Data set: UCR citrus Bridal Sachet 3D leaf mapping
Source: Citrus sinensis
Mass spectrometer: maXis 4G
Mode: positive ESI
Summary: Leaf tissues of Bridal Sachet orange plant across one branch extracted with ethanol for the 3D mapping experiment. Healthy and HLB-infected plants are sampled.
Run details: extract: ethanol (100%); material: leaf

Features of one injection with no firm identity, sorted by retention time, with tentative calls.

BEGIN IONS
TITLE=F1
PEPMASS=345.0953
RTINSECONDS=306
123.0057 1
124.0122 1
150.0689 2
232.1591 2
241.0359 2
243.0707 1
258.0510 4
259.0596 2 C14H11O5+
270.0083 1
284.0660 2
286.0447 4
287.0545 2 C15H11O6+
297.0387 1 C16H9O6+
300.1132 1
301.0321 2 C15H9O7+
301.0692 11 C16H13O6+
302.0775 2
312.0592 2
313.0638 2
314.0497 3
315.0462 6 C16H11O7+
316.0601 3
318.0736 1
329.0643 10 C17H13O7+
329.9565 1
330.0715 18
331.0686 3
345.0953 100 precursor
END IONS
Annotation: Likely formula C18H16O7 ([M+H]+, ion C18H17O7+).
Chance of each structure for C18H16O7 [M+H]+: Eupatilin, COc1ccc(-c2cc(=O)c3c(O)c(OC)c(O)cc3o2)cc1OC, p=0.12 | Cirsilineol, COc1cc(-c2cc(=O)c3c(O)c(OC)c(OC)cc3o2)ccc1O, p=0.04 | something else, p=0.84

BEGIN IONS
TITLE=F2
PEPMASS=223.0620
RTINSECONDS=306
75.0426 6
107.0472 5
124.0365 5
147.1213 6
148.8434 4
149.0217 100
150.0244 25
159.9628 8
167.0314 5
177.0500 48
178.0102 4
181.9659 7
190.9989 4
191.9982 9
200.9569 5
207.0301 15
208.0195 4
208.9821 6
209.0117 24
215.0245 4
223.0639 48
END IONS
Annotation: Reads as calcium adduct ion (CaC10H15O3+).

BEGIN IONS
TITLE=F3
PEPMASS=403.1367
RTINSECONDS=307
241.0651 1
297.0412 1
310.0361 1
311.0835 2
315.0442 2
317.1031 1 C17H17O6+
326.0662 1
327.0750 2
329.0578 1
330.0751 2
339.0845 2 C19H15O6+
343.0773 1 C18H15O7+
345.1019 2
354.0773 2
355.0809 4 C19H15O7+
355.1841 2
357.0963 2 C19H17O7+
359.0681 1
359.1028 1
369.1012 2
370.1023 1
373.0912 18 C19H17O8+
373.1367 1
374.0863 1
375.0968 1
387.1062 3 C20H19O8+
388.1091 2
403.1371 100 precursor
END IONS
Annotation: Likely formula C21H22O8 ([M+H]+, ion C21H23O8+). Likely class: Flavonoids.
Chance of each structure for C21H22O8 [M+H]+: Hexamethylquercetagetin, COc1ccc(-c2oc3cc(OC)c(OC)c(OC)c3c(=O)c2OC)cc1OC, p=0.24 | Nobiletin, COc1ccc(-c2cc(=O)c3c(OC)c(OC)c(OC)c(OC)c3o2)cc1OC, p=0.06 | something else, p=0.70

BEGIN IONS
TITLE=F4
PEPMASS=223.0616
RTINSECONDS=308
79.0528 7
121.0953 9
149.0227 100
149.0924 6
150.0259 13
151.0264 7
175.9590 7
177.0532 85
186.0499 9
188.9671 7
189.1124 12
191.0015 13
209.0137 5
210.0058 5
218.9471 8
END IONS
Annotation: Reads as calcium adduct ion (CaC10H15O3+). This scan alone may not settle the call.

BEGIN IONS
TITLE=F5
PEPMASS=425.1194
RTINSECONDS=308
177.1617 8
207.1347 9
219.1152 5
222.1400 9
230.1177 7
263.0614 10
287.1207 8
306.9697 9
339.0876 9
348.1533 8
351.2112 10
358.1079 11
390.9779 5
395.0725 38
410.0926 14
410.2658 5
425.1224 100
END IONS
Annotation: Tentative composition C21H22NaO8+. This scan alone may not settle the call.

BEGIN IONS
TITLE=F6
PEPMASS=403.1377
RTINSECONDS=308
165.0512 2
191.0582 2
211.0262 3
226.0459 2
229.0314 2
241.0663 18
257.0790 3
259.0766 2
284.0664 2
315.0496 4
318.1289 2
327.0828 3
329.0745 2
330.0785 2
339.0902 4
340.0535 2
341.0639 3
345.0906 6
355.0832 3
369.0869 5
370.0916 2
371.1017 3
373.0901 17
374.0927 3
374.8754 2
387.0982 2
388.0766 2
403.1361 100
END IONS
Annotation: Likely formula C21H22O8 ([M+H]+, ion C21H23O8+).

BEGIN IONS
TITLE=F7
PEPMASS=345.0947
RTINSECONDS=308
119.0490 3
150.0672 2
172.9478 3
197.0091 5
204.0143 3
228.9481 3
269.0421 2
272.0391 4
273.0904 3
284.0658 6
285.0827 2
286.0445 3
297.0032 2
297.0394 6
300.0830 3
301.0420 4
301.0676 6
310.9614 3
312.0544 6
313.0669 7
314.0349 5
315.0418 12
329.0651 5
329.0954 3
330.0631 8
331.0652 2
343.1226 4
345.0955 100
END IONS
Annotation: Ion formula C18H17O7+; adduct and structure open. This scan alone may not settle the call.

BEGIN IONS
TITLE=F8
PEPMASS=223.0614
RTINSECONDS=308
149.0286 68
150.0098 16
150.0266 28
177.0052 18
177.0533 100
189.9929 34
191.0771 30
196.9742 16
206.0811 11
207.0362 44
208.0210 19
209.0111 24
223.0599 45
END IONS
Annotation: Reads as calcium adduct ion (CaC10H15O3+). This scan alone may not settle the call.

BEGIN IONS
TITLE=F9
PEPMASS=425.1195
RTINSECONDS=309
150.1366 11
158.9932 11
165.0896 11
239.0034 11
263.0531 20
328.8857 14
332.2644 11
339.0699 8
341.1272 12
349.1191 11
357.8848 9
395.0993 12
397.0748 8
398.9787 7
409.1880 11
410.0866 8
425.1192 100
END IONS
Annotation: Tentative composition C21H22NaO8+. This scan alone may not settle the call.

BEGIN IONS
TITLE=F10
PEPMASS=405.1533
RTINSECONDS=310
148.0540 5
172.9425 5
183.0276 7 C8H7O5+
191.0681 11 C11H11O3+
193.0160 7
211.0249 22 C9H7O6+
212.0434 5
215.1207 4
226.0227 5
226.0462 25
236.0133 6
241.0691 99 C11H13O6+
242.0761 9
243.0685 6
244.0592 5
287.0085 5
299.0295 4
312.0952 5
321.1509 5
329.1106 6
330.8900 5
345.1017 5
357.0916 5
370.0823 5
376.0567 6
403.0874 8
403.1422 29
405.1525 100 precursor
END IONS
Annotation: Tentative composition C21H25O8+. Likely class: Linear 1,3-diarylpropanoids.
Chance of each structure for C21H24O8 [M+H]+: COc1ccc(C=CC(=O)c2c(O)c(OC)c(OC)c(OC)c2OC)c(OC)c1, p=0.18 | COc1ccc(OC)c(C=CC(=O)c2c(O)c(OC)c(OC)c(OC)c2OC)c1, p=0.05 | COc1ccc(C=CC(=O)c2c(O)c(OC)c(OC)c(OC)c2OC)cc1OC, p=0.05 | COc1c(C)cc(C2CC(=O)c3c(OC)c(OC)c(OC)c(OC)c3O2)cc1O, p=0.05 | something else, p=0.67

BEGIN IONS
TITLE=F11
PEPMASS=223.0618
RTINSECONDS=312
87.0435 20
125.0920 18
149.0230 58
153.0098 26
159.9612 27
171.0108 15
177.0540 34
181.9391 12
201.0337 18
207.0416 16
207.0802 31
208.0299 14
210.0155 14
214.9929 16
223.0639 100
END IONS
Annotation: Reads as calcium adduct ion (CaC10H15O3+). This scan alone may not settle the call.

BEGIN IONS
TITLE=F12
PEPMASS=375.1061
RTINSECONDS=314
151.0008 2
169.0081 4
193.0473 4 C10H9O4+
197.0056 5 C8H5O6+
227.0545 6 C10H11O6+
233.2325 2
286.0822 3
298.0309 2
299.0533 3 C16H11O6+
302.0432 5
313.0601 3
314.0736 4
317.0574 8
327.0490 14 C17H11O7+
329.0587 2
330.0333 3
331.0751 3
341.0762 2
343.0617 2
344.0823 3
345.0576 36 C17H13O8+
346.0651 8
357.1006 5
359.0605 3
360.0820 13
373.1285 13
373.2537 14
375.1053 100 precursor
END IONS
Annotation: Likely formula C19H18O8 ([M+H]+, ion C19H19O8+). Likely class: Flavonoids.
Chance of each structure for C19H18O8 [M+H]+: COc1ccc(O)cc1-c1cc(=O)c2c(O)c(OC)c(OC)c(OC)c2o1, p=0.11 | Gardenin D, COc1ccc(-c2cc(=O)c3c(O)c(OC)c(OC)c(OC)c3o2)cc1O, p=0.09 | 8-Methoxycirsilineol, COc1cc(-c2cc(=O)c3c(O)c(OC)c(OC)c(OC)c3o2)ccc1O, p=0.06 | something else, p=0.74

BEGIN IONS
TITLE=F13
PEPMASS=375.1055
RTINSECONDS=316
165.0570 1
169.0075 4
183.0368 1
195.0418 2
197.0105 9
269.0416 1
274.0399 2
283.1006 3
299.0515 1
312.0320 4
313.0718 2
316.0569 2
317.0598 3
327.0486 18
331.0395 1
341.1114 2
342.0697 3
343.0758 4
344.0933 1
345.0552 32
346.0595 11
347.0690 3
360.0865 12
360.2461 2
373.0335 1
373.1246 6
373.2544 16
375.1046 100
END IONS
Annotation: Ion formula C19H19O8+; adduct and structure open. This scan alone may not settle the call.

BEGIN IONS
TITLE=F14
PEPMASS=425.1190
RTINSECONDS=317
99.0437 1
119.0661 1
139.1427 1
142.0028 1
151.0358 1
298.9733 1
334.0393 1
365.0687 1
373.0801 1
379.0301 1
388.0960 1
388.1956 1
393.3802 1
394.9297 1
395.0736 23 C19H16NaO8+
395.3338 1
396.0718 5
397.0737 1
407.1752 1
410.0948 6
412.0979 1
412.2341 1
413.0775 1
417.1007 1
417.3529 1
425.1186 100 precursor
END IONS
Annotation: Likely formula C21H22O8 ([M+Na]+, ion C21H22NaO8+). Likely class: Flavonoids. This scan alone may not settle the call.

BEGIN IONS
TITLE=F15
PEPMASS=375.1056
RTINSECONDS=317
168.9840 1
169.0086 2
197.0064 4 C8H5O6+
227.0510 2
230.0580 2
299.0468 2
302.0396 2
302.0778 1
314.0364 1
314.0736 3
315.0593 1
317.0697 2
318.0744 2
327.0498 20 C17H11O7+
328.0466 3
329.0447 1
330.0336 8
331.0423 1
341.0585 2
342.0822 3
343.0749 2
345.0607 42 C17H13O8+
346.0602 10
346.1049 1
360.0801 12
361.0848 3
373.2546 8
375.1055 100 precursor
END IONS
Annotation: Likely formula C19H18O8 ([M+H]+, ion C19H19O8+). Likely class: Flavonoids.
Chance of each structure for C19H18O8 [M+H]+: COc1ccc(O)cc1-c1cc(=O)c2c(O)c(OC)c(OC)c(OC)c2o1, p=0.11 | Gardenin D, COc1ccc(-c2cc(=O)c3c(O)c(OC)c(OC)c(OC)c3o2)cc1O, p=0.09 | 8-Methoxycirsilineol, COc1cc(-c2cc(=O)c3c(O)c(OC)c(OC)c(OC)c3o2)ccc1O, p=0.06 | something else, p=0.74

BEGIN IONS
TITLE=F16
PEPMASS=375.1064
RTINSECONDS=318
163.0768 2
169.0103 5
194.0161 1
197.0059 7 C8H5O6+
246.0504 2
299.0556 3 C16H11O6+
302.0379 4
313.0289 2
313.0671 3 C17H13O6+
317.0598 5
327.0477 18 C17H11O7+
328.0550 4
329.0604 3
330.0033 2
330.0360 4
331.0341 2
341.0611 2 C18H13O7+
341.0879 2
342.0675 2
343.0797 3 C18H15O7+
345.0592 47 C17H13O8+
345.1052 2
346.0660 11
360.0832 12
361.0851 2
373.1347 5
373.2536 18
375.1062 100 precursor
END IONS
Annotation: Likely formula C19H18O8 ([M+H]+, ion C19H19O8+). Likely class: Flavonoids.
Chance of each structure for C19H18O8 [M+H]+: COc1ccc(O)cc1-c1cc(=O)c2c(O)c(OC)c(OC)c(OC)c2o1, p=0.11 | Gardenin D, COc1ccc(-c2cc(=O)c3c(O)c(OC)c(OC)c(OC)c3o2)cc1O, p=0.09 | 8-Methoxycirsilineol, COc1cc(-c2cc(=O)c3c(O)c(OC)c(OC)c(OC)c3o2)ccc1O, p=0.06 | something else, p=0.74

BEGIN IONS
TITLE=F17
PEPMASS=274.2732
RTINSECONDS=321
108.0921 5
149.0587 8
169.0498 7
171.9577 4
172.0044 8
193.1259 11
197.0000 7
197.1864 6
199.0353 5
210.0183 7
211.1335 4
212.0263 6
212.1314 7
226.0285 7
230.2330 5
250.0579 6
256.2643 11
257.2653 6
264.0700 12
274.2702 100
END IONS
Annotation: Tentative composition C16H36NO2+. This scan alone may not settle the call.

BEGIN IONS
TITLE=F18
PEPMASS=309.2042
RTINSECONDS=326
83.0487 7 C5H7O+
85.0667 10
93.0661 5
95.0434 8
95.0585 6
95.0810 5
101.0605 4 C5H9O2+
107.0541 5
107.0851 6 C8H11+
109.0611 21
109.0963 7
113.0593 81 C6H9O2+
114.0625 5
135.0818 4
141.0973 5
148.0550 5
149.1366 7
155.0627 4
175.1104 6 C12H15O+
216.1392 4
217.1528 5
219.1414 5
240.9398 7
241.1420 6 C13H21O4+
271.0999 4
273.1864 34 C18H25O2+
291.1926 100 C18H27O3+
292.1977 20
END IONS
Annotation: Tentative composition C18H29O4+. This scan alone may not settle the call.

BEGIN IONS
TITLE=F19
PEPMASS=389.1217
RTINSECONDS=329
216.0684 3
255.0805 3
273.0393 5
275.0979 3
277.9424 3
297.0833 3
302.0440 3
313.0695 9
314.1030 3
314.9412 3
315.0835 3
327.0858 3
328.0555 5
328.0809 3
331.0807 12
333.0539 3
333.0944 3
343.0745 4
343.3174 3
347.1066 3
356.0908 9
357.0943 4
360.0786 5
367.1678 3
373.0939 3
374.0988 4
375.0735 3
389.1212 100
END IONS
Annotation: Tentative composition C20H21O8+.
